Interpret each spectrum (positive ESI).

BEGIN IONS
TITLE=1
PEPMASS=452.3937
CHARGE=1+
89.060 100
133.086 52
71.086 37 C5H11+
435.370 34
57.070 30 C4H9+
239.149 30 C10H23O6+
85.101 22 C6H13+
95.085 22 C7H11+
81.070 18 C6H9+
69.070 17 C5H9+
83.085 16 C6H11+
97.101 16 C7H13+
109.101 12 C8H13+
177.112 11
END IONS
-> [M+NH4]+ of C24H50O6; a weak lead is CCCCCCCCCCCCCCOCCOCCOCCOCCOCCO or something close to it. Likely class: Organooxygen compounds. Confidence 0.51. Observed at 8.2 min.
Structure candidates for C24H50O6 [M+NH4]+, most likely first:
- CCCCCCCCCCCCCCOCCOCCOCCOCCOCCO, p=0.51
- other, p=0.49

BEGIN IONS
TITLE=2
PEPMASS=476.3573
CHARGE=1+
441.321 100 C25H45O6+
313.273 73 C19H37O3+
89.060 63
57.070 37 C4H9+
133.086 35
185.081 30 C9H13O4+
71.086 26 C5H11+
129.055 26 C6H9O3+
203.091 25 C9H15O5+
95.085 25 C7H11+
111.044 25 C6H7O2+
101.060 22 C5H9O2+
85.101 20 C6H13+
81.070 19 C6H9+
END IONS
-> Tentative composition C25H50NO7+. Observed at 8.2 min.

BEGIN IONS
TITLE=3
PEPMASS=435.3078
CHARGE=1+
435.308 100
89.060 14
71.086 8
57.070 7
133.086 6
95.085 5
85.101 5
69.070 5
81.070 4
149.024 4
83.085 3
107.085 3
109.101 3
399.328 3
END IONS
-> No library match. Ranked ion formulas (unconfirmed): C24H44NaO5+ 0.15. Fragments with one fitting formula: 133.086 C6H13O3+, 109.101 C8H13+, 107.085 C8H11+, 95.085 C7H11+, 89.060 C4H9O2+, 85.101 C6H13+, 83.085 C6H11+, 81.070 C6H9+, 71.086 C5H11+, 69.070 C5H9+, 57.070 C4H9+. Often a marker: 133.086 (polyethylene glycol unit), 89.060 (polyethylene glycol unit); isomers are possible. Observed at 8.2 min.

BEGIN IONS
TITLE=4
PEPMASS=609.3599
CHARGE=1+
609.358 100 C31H54NaO10+ (precursor)
463.303 28 C25H44NaO6+
169.047 8 C6H10NaO4+
111.044 5 C6H7O2+
464.306 4
353.120 4 C15H22NaO8+
441.321 4 C25H45O6+
95.086 3 C7H11+
57.070 3 C4H9+
185.081 3 C9H13O4+
109.101 2 C8H13+
129.055 2 C6H9O3+
89.060 2 C4H9O2+
81.070 2 C6H9+
END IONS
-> Tentative composition C31H54NaO10+. Observed at 8.2 min.

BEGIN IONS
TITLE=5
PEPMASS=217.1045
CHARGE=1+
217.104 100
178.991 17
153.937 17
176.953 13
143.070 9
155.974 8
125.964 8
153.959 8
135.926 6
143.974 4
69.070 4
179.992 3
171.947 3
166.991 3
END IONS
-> Tentative composition C8H18NaO5+. This scan alone may not settle the call. Observed at 8.2 min.

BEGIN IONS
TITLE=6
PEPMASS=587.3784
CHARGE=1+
185.081 100 C9H13O4+
441.321 99 C25H45O6+
111.044 39 C6H7O2+
317.172 32
313.273 31 C19H37O3+
101.060 27 C5H9O2+
95.085 25 C7H11+
129.055 25 C6H9O3+
57.070 20 C4H9+
83.086 20 C6H11+
81.070 19 C6H9+
71.086 19 C5H11+
109.101 17 C8H13+
147.065 16 C6H11O4+
END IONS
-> Tentative composition C31H55O10+. Observed at 8.2 min.

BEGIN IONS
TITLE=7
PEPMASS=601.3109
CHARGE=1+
601.310 100 C28H51NaO10P+ (precursor)
315.096 36 C12H21NaO6P+
259.034 20 C8H13NaO6P+
179.068 16 C8H12NaO3+
499.243 16 C23H41NaO8P+
527.238 13 C24H41NaO9P+
545.248 8 C24H43NaO10P+
471.175 6 C20H33NaO9P+
443.180 5 C19H33NaO8P+
213.028 5 C7H11NaO4P+
177.029 4 C4H11NaO4P+
316.100 2
369.107 2 C15H23NaO7P+
501.258 2 C23H43NaO8P+
END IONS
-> C28H51NaO10P+; most likely C28H51O10P as [M+Na]+. No structure assigned. Confidence 0.84. Observed at 8.2 min.

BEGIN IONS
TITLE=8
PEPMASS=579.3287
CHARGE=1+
262.995 100 C8H8O8P+
180.989 75 C4H6O6P+
235.000 49 C7H8O7P+
319.057 23
244.984 22 C8H6O7P+
449.193 20 C20H34O9P+
237.052 17 C8H14O6P+
219.005 14 C7H8O6P+
162.979 13 C4H4O5P+
375.120 13
152.995 10 C3H6O5P+
393.130 9 C16H26O9P+
293.114 9 C12H22O6P+
216.989 8 C7H6O6P+
END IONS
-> Tentative composition C28H52O10P+. Confidence 0.67. Observed at 8.2 min.

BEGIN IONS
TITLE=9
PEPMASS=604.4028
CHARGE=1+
441.321 100 C25H45O6+
185.081 73 C9H13O4+
313.273 31 C19H37O3+
455.336 26 C26H47O6+
111.044 26 C6H7O2+
95.085 21 C7H11+
129.055 21 C6H9O3+
264.269 18 C18H34N+
203.091 16 C9H15O5+
604.404 16 C31H58NO10+ (precursor)
101.060 15 C5H9O2+
81.070 14 C6H9+
71.086 14 C5H11+
57.070 14 C4H9+
END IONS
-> Tentative composition C31H58NO10+. Observed at 8.2 min.

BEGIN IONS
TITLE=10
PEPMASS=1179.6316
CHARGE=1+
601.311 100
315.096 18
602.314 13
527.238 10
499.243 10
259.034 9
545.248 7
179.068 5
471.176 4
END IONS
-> Composition C56H102NaO20P2+; not identified further. Another ion of the same compound would help confirm this. Some main peaks are unassigned, so the spectrum may be mixed. Observed at 8.2 min.

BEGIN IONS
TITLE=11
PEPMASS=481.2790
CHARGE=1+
481.276 100 C24H42NaO8+ (precursor)
81.070 18 C6H9+
97.101 18 C7H13+
125.096 17 C8H13O+
83.085 16 C6H11+
95.085 15 C7H11+
69.070 15 C5H9+
57.070 15 C4H9+
109.101 12 C8H13+
71.086 11 C5H11+
67.054 11 C5H7+
207.102 11 C12H15O3+
189.111 10 C9H17O4+
107.086 10 C8H11+
END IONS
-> Tentative composition C24H42NaO8+. Another ion of the same compound would help confirm this. Confidence 0.72. Observed at 8.2 min.

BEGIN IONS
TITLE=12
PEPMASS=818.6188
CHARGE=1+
89.060 100 C4H9O2+
133.086 56 C6H13O3+
71.086 26 C5H11+
177.112 23 C8H17O4+
57.070 20 C4H9+
85.101 19 C6H13+
87.044 15 C4H7O2+
117.091 11 C6H13O2+
73.065 9 C4H9O+
130.086 8
299.294 7 C19H39O2+
97.101 6 C7H13+
184.074 5
818.619 5 C41H88NO14+ (precursor)
END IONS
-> [M+NH4]+ of C41H84O14; a weak lead is CCCCCCCCCCCCCCCOCCOCCOCCOCCOCCOCCOCCOCCOCCOCCOCCOCCOCCO or something close to it. Likely class: Organooxygen compounds. Confidence 0.51. Observed at 8.2 min.
Structure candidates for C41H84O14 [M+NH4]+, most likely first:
- CCCCCCCCCCCCCCCOCCOCCOCCOCCOCCOCCOCCOCCOCCOCCOCCOCCOCCO, p=0.51
- other, p=0.49

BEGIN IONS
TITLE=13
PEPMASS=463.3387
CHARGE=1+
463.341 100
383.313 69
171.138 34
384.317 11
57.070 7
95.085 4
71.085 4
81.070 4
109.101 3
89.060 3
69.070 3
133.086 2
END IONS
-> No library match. Formula: undetermined. Fragments with one fitting formula: 171.138 C10H19O2+, 95.085 C7H11+, 81.070 C6H9+, 71.085 C5H11+, 57.070 C4H9+. Observed at 8.3 min.

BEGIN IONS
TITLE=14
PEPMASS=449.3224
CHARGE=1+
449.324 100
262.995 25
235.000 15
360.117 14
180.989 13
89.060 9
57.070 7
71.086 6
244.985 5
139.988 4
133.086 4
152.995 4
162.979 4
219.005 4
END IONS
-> Tentative composition C25H46NaO5+. Another ion of the same compound would help confirm this. Observed at 8.3 min.

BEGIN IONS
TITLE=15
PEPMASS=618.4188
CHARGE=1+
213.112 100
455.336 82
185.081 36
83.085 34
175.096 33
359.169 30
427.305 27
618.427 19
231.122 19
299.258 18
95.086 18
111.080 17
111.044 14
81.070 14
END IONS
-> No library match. Ranked ion formulas (unconfirmed): C32H60NO10+ 0.19. Fragments with one fitting formula: 111.080 C7H11O+, 111.044 C6H7O2+, 95.086 C7H11+, 83.085 C6H11+, 81.070 C6H9+. Observed at 8.3 min.

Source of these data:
Source given for the study: built environment
MS platform: Q Exactive
Preparation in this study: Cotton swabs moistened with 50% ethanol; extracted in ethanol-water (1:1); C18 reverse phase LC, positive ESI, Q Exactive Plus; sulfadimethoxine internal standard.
Method: C18 positive ESI Q Exactive Plus
Material: plastic surface swab
Surface location: 1st floor directory by grand staircase
Extract: 50% ethanol
Setting: research building
Dataset: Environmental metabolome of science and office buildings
